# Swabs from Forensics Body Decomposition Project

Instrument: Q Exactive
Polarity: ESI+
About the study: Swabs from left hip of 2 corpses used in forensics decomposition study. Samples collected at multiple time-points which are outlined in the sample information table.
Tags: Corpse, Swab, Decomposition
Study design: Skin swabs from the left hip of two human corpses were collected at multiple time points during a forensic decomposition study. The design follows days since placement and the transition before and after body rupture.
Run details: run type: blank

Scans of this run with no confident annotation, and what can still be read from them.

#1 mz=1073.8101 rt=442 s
[[1073.802,1.000] C58H114NaO15+ (precursor) | [817.577,0.020] | [789.538,0.010] C40H78NaO13+ | [312.301,0.006] | [311.297,0.007] C20H39O2+ | [283.267,0.006] | [173.155,0.006] C10H21O2+ | [98.985,0.043] | [95.087,0.014] C7H11+ | [81.071,0.013] C6H9+]
Best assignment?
Tentatively CCCCCCCCCCCCCCCCCC(=O)OCCOCCOCCOCCOCCOCCOCCOCCOCCOCCOCCOCCOC(=O)CCCCCCCCCCCCCCC or a related isomer (C58H114O15, [M+Na]+). This scan alone may not settle the call.
Possible structures for C58H114O15 [M+Na]+ (probability): CCCCCCCCCCCCCCCCCC(=O)OCCOCCOCCOCCOCCOCCOCCOCCOCCOCCOCCOCCOC(=O)CCCCCCCCCCCCCCC, p=0.57 | not listed, p=0.43

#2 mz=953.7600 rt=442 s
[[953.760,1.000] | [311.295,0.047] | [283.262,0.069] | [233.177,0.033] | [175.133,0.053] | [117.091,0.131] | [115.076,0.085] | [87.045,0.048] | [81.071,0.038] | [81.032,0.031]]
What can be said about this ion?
Ion formula probably C52H106NO13+. The selected precursor is its M+1 isotope peak.

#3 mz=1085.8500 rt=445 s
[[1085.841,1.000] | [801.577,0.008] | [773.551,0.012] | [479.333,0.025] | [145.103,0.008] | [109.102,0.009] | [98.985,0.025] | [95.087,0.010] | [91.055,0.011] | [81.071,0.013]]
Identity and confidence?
Small ions: 109.102 C8H13+, 95.087 C7H11+, 91.055 C7H7+, 81.071 C6H9+.

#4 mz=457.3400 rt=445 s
[[457.341,1.000] C24H51NaO4P+ (precursor) | [289.153,0.072] C12H27NaO4P+ | [187.060,0.010] | [120.967,0.017] | [89.061,0.011]]
Which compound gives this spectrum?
Likely formula C24H51O4P ([M+Na]+, ion C24H51NaO4P+).
Possible structures for C24H51O4P [M+Na]+ (probability): didodecyl hydrogen phosphate, CCCCCCCCCCCCOP(=O)(O)OCCCCCCCCCCCC, p=0.38 | Tris(2-ethylhexyl)phosphate, CCCCC(CC)COP(=O)(OCC(CC)CCCC)OCC(CC)CCCC, p=0.09 | tetracosyl dihydrogen phosphate, CCCCCCCCCCCCCCCCCCCCCCCCOP(=O)(O)O, p=0.07 | not listed, p=0.46

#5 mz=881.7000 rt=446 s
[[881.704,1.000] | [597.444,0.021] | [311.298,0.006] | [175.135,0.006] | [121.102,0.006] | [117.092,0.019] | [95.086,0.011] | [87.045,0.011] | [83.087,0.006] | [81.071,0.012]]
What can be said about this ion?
Small ions: 121.102 C9H13+, 117.092 C6H13O2+, 95.086 C7H11+, 87.045 C4H7O2+, 83.087 C6H11+, 81.071 C6H9+.

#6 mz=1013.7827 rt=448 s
[[1013.783,1.000] C56H110NaO13+ (precursor) | [730.516,0.015] | [729.511,0.034] C38H74NaO11+ | [313.300,0.009] | [312.297,0.012] | [311.294,0.010] C20H39O2+]
What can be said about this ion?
Ion formula probably C56H110NaO13+.
Possible structures for C56H110O13 [M+Na]+ (probability): CCCCCCCCCCCCCCCCCC(=O)OCCOCCOCCOCCOCCOCCOCCOCCOCCOCCOC(=O)CCCCCCCCCCCCCCCCC, p=0.46 | not listed, p=0.54

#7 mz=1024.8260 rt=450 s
[[1024.826,0.046] C56H114NO14+ (precursor) | [312.297,0.205] | [311.294,0.937] C20H39O2+ | [284.266,0.191] | [283.263,1.000] C18H35O2+]
Identity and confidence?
Ion formula probably C56H114NO14+.
Possible structures for C56H110O14 [M+NH4]+ (probability): CCCCCCCCCCCCCCCCCC(=O)OCCOCCOCCOCCOCCOCCOCCOCCOCCOCCOCCOC(=O)CCCCCCCCCCCCCCC, p=0.53 | not listed, p=0.47

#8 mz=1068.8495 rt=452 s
[[1068.847,0.047] C58H118NO15+ (precursor) | [312.297,0.207] | [311.294,0.974] C20H39O2+ | [284.266,0.187] | [283.263,1.000] C18H35O2+]
Which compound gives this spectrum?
Likely CCCCCCCCCCCCCCCCCC(=O)OCCOCCOCCOCCOCCOCCOCCOCCOCCOCCOCCOCCOC(=O)CCCCCCCCCCCCCCC or a close isomer (C58H114O15, [M+NH4]+).
Possible structures for C58H114O15 [M+NH4]+ (probability): CCCCCCCCCCCCCCCCCC(=O)OCCOCCOCCOCCOCCOCCOCCOCCOCCOCCOCCOCCOC(=O)CCCCCCCCCCCCCCC, p=0.74 | not listed, p=0.26

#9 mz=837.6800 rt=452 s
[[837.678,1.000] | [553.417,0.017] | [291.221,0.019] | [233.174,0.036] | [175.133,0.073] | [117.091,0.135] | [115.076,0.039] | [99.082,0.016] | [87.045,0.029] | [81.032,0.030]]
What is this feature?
Small ions: 99.082 C6H11O+, 87.045 C4H7O2+.

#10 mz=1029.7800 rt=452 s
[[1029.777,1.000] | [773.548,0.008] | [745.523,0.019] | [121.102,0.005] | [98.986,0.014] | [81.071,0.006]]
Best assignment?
Ion formula probably C56H110NaO14+. This scan alone may not settle the call.

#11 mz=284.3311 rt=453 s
[[284.331,1.000] C19H42N+ (precursor) | [187.225,0.031] | [186.221,0.246] C12H28N+ | [172.208,0.018] | [102.129,0.018] C6H16N+ | [99.081,0.035] | [80.949,0.012]]
Identity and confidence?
Ion formula probably C19H42N+.

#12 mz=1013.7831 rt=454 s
[[1013.783,1.000] C56H110NaO13+ (precursor) | [730.515,0.015] | [729.511,0.028] C38H74NaO11+ | [313.301,0.008] | [312.297,0.011] | [311.294,0.008] C20H39O2+]
Best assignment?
Ion formula probably C56H110NaO13+.
Possible structures for C56H110O13 [M+Na]+ (probability): CCCCCCCCCCCCCCCCCC(=O)OCCOCCOCCOCCOCCOCCOCCOCCOCCOCCOC(=O)CCCCCCCCCCCCCCCCC, p=0.46 | not listed, p=0.54

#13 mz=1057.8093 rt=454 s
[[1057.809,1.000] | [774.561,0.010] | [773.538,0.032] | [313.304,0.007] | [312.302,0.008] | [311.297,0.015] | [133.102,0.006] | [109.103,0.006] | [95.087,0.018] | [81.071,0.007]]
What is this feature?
Small ions: 133.102 C10H13+, 109.103 C8H13+, 95.087 C7H11+, 81.071 C6H9+.

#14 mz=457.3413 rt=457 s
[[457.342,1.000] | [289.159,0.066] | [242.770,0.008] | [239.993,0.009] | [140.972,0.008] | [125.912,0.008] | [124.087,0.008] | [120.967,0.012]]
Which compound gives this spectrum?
Ion formula probably C24H51NaO4P+.

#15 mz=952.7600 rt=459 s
[[312.297,0.072] | [311.294,0.281] C20H39O2+ | [284.266,0.196] | [283.263,1.000] C18H35O2+ | [256.235,0.046] | [255.231,0.267] C16H31O2+ | [117.091,0.042] C6H13O2+ | [115.076,0.045] C6H11O2+]
Which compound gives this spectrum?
Likely formula C52H102O13 ([M+NH4]+, ion C52H106NO13+).
Possible structures for C52H102O13 [M+NH4]+ (probability): CCCCCCCCCCCCCCCC(=O)OCCOCCOCCOCCOCCOCCOCCOCCOCCOCCOC(=O)CCCCCCCCCCCCCCC, p=0.45 | CCCCCCCCCCCCCCCCCC(=O)OCCOCCOCCOCCOCCOCCOCCOCCOCCOCCOC(=O)CCCCCCCCCCCCC (in silico), p=0.06 | not listed, p=0.49
